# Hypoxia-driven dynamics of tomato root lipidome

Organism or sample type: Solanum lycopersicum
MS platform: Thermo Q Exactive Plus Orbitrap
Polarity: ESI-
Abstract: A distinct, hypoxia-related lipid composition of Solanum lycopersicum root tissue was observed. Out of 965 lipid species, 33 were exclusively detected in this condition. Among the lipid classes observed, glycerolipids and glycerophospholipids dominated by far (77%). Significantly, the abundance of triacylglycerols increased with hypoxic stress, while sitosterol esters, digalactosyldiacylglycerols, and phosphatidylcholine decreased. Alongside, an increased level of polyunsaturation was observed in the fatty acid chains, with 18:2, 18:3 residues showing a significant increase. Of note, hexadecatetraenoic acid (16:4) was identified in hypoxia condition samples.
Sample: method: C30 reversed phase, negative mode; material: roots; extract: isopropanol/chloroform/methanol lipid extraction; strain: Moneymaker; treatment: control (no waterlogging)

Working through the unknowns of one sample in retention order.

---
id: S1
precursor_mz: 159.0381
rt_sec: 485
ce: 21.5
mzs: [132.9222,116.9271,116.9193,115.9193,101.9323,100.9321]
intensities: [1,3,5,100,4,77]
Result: Likely inorganic or metal-containing ion. The spectrum may be mixed.

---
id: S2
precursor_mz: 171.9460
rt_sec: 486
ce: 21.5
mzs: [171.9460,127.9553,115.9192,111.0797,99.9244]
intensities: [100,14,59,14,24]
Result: Likely inorganic or metal-containing ion.

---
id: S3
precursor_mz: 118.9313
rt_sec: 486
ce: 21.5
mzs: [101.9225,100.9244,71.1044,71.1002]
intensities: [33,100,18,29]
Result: Likely inorganic or metal-containing ion. The spectrum may be mixed.
